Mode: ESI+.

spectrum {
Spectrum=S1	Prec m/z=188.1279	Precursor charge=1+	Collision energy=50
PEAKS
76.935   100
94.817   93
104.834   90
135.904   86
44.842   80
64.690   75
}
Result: Composition C9H18NO3+; not identified further. This scan alone may not settle the call. Some main peaks are unassigned, so the spectrum may be mixed. Observed at 137 s.

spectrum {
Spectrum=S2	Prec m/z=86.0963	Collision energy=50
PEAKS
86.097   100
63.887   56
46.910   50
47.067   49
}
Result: Best ion formula, uncertain: C5H12N+. Possibly formed in the source. Observed at 138 s.

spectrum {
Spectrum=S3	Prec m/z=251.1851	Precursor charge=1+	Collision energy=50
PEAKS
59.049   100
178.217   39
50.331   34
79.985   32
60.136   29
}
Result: Best ion formula, uncertain: C12H27O5+. Some main peaks are unassigned, so the spectrum may be mixed. Observed at 136 s.

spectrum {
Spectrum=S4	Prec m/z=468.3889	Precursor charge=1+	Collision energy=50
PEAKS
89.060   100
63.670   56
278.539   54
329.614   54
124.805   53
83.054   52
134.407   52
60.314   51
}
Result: Best ion formula, uncertain: C24H54NO7+. This scan alone may not settle the call. Some main peaks are unassigned, so the spectrum may be mixed. Observed at 137 s.

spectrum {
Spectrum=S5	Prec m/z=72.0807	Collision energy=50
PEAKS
72.081   100 [C4H10N+ (precursor)]
55.054   29 [C4H7+]
44.049   27 [C2H6N+]
49.654   16
47.944   16
}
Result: Composition C4H10N+; not identified further. Possibly formed in the source. Observed at 138 s.

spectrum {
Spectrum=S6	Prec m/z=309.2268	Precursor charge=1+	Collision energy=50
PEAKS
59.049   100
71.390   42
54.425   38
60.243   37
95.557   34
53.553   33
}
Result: Composition C15H33O6+; not identified further. This scan alone may not settle the call. Some main peaks are unassigned, so the spectrum may be mixed. Observed at 137 s.

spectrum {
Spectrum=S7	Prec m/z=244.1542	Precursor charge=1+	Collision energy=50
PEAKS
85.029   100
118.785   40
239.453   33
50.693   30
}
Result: Composition C12H22NO4+; not identified further. This scan alone may not settle the call. Some main peaks are unassigned, so the spectrum may be mixed. The spectrum may be mixed. Observed at 135 s.

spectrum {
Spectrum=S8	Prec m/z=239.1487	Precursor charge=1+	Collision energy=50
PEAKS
89.060   100 [C4H9O2+]
133.086   19 [C6H13O3+]
123.672   15
106.520   14
141.378   14
57.810   13
}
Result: [M+H]+ of C10H22O6; best candidate, uncertain: pentaethylene glycol, OCCOCCOCCOCCOCCO. This scan alone may not settle the call. Observed at 139 s.
Chance of each structure for C10H22O6 [M+H]+: pentaethylene glycol, OCCOCCOCCOCCOCCO (61%) | none of these (39%)

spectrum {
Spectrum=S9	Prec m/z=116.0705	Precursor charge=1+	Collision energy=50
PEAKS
70.065   100 [C4H8N+ pyrrolinium (proline/pyrrolidine immonium)]
116.071   30 [C5H10NO2+ (precursor)]
60.468   10
}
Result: Likely Proline, O=C(O)C1CCCN1 (C5H9NO2, [M+H]+). This scan alone may not settle the call. Observed at 135 s.
Chance of each structure for C5H9NO2 [M+H]+: Proline, O=C(O)C1CCCN1 (89%) | none of these (11%)

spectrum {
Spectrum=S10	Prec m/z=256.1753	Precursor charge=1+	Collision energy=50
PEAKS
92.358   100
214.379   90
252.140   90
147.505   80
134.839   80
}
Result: Best ion formula, uncertain: C10H26NO6+. Another ion of the same compound would help confirm this. Some main peaks are unassigned, so the spectrum may be mixed. Observed at 137 s.

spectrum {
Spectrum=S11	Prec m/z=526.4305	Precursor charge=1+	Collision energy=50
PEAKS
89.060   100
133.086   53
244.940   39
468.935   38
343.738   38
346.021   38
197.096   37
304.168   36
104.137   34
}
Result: Best ion formula, uncertain: C27H60NO8+. This scan alone may not settle the call. Some main peaks are unassigned, so the spectrum may be mixed. Observed at 136 s.

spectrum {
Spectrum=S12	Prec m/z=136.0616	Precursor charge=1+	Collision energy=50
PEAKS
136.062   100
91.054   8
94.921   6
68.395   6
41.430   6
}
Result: Composition C5H6N5+; not identified further. This scan alone may not settle the call. Observed at 136 s.

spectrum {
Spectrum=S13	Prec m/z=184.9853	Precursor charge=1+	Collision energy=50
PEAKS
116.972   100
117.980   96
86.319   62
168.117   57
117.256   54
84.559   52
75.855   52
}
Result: Reads as inorganic or metal-containing ion. This scan alone may not settle the call. Observed at 139 s.

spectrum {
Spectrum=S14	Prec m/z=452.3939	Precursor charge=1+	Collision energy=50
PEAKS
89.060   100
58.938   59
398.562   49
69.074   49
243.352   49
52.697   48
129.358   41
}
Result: Best ion formula, uncertain: C24H54NO6+. Some main peaks are unassigned, so the spectrum may be mixed. Observed at 139 s.

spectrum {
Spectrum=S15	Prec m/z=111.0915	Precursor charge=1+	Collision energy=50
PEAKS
111.092   100 [C6H11N2+ (precursor)]
70.065   17 [C4H8N+]
42.630   2
}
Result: Composition C6H11N2+; not identified further. This scan alone may not settle the call. Observed at 138 s.

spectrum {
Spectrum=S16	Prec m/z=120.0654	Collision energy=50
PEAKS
58.065   100 [C3H8N+]
120.065   93 [C4H10NO3+ (precursor)]
103.063   13
56.913   8
}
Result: C4H10NO3+; most likely C4H9NO3 as [M+H]+. No structure assigned. Observed at 137 s.

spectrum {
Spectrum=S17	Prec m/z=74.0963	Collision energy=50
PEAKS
74.096   100 [C4H12N+ (precursor)]
46.065   10 [C2H8N+]
57.070   2 [C4H9+]
}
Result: Composition C4H12N+; not identified further. Possibly formed in the source. Observed at 140 s.

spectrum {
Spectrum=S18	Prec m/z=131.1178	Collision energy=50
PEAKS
131.118   100 [C6H15N2O+ (precursor)]
88.076   28 [C4H10NO+]
44.993   13
}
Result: C6H15N2O+; most likely C6H14N2O as [M+H]+. No structure assigned. This scan alone may not settle the call. Observed at 137 s.

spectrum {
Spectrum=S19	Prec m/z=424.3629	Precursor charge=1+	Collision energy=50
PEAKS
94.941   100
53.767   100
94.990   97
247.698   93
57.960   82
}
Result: Best ion formula, uncertain: C22H50NO6+. This scan alone may not settle the call. Some main peaks are unassigned, so the spectrum may be mixed. Observed at 138 s.

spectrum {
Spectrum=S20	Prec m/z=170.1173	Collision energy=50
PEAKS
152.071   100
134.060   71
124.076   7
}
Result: Best ion formula, uncertain: C9H16NO2+. This scan alone may not settle the call. Some main peaks are unassigned, so the spectrum may be mixed. The spectrum may be mixed. Observed at 136 s.

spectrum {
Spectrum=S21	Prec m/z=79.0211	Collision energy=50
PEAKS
79.021   100 [C2H7OS+ (precursor)]
63.998   22
61.011   10 [C2H5S+]
42.034   3
62.019   2
46.995   1
62.990   1
}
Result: Likely Dimethyl sulfoxide, C[S+](C)[O-] (C2H6OS, [M+H]+). Observed at 137 s.
Chance of each structure for C2H6OS [M+H]+: Dimethyl sulfoxide, C[S+](C)[O-] (78%) | none of these (22%)

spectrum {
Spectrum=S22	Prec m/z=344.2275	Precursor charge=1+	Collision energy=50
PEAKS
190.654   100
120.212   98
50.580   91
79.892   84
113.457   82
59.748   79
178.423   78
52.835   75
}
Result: Best ion formula, uncertain: C14H34NO8+. This scan alone may not settle the call. Some main peaks are unassigned, so the spectrum may be mixed. Observed at 137 s.

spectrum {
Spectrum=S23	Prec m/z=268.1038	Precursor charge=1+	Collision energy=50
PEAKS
136.061   100 [C5H6N5+]
162.979   18
123.576   16
126.691   16
}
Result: Composition C10H14N5O4+; not identified further. This scan alone may not settle the call. Observed at 139 s.
Chance of each structure for C10H13N5O4 [M+H]+: 2-(hydroxymethyl)-5-(2-imino-1H-purin-9-yl)oxolane-3,4-diol, N=c1nc2c(c[nH]1)ncn2C1OC(CO)C(O)C1O (12%) | Adenosine, Nc1ncnc2c1ncn2C1OC(CO)C(O)C1O (5%) | 2-(6-aminopurin-9-yl)oxane-3,4,5-triol, Nc1ncnc2c1ncn2C1OCC(O)C(O)C1O (5%) | none of these (78%)

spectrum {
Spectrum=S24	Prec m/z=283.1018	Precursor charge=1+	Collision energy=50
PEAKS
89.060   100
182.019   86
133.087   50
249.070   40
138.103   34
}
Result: Best ion formula, uncertain: C14H18ClN2O2+. The selected precursor is its M+2 isotope peak. The spectrum may be mixed. Observed at 139 s.

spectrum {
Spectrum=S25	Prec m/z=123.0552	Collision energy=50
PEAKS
123.055   100 [C6H7N2O+ (precursor)]
80.049   19 [C5H6N+]
96.045   5 [C5H6NO+]
107.255   3
55.607   3
41.326   3
}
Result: Tentatively Nicotinamide, NC(=O)c1cccnc1 or a related isomer (C6H6N2O, [M+H]+). Observed at 135 s.
Chance of each structure for C6H6N2O [M+H]+: Nicotinamide, NC(=O)c1cccnc1 (47%) | Isonicotinamide, NC(=O)c1ccncc1 (8%) | none of these (45%)

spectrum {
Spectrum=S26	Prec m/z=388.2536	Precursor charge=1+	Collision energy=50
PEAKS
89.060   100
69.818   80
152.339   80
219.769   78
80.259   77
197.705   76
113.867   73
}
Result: Likely Octaethylene glycol, OCCOCCOCCOCCOCCOCCOCCOCCO (C16H34O9, [M+NH4]+). Some main peaks are unassigned, so the spectrum may be mixed. The spectrum may be mixed. Observed at 139 s.

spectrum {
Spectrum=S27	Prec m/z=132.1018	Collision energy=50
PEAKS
86.096   100 [C5H12N+]
122.933   6
103.199   6
40.748   6
104.243   6
}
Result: C6H14NO2+; most likely C6H13NO2 as [M+H]+. No structure assigned. This scan alone may not settle the call. Observed at 137 s.
Chance of each structure for C6H13NO2 [M+H]+: Isoleucine, CCC(C)C(N)C(=O)O (30%) | Leucine, CC(C)CC(N)C(=O)O (3%) | none of these (67%)

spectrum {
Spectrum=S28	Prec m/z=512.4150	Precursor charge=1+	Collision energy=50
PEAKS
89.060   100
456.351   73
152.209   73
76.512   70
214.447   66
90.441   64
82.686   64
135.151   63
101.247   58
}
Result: Best ion formula, uncertain: C26H58NO8+. This scan alone may not settle the call. Some main peaks are unassigned, so the spectrum may be mixed. Observed at 138 s.

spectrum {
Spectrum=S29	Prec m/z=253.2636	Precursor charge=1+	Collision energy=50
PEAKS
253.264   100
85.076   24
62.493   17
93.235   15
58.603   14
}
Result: Best ion formula, uncertain: C16H33N2+. This scan alone may not settle the call. Observed at 137 s.

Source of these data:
Organism: Homo sapiens (uninfected)
MS platform: Thermo Orbitrap Exploris 240
Time: 12 h
Treatment: vehicle (DMSO)
Health: uninfected
Material: red blood cells
Sample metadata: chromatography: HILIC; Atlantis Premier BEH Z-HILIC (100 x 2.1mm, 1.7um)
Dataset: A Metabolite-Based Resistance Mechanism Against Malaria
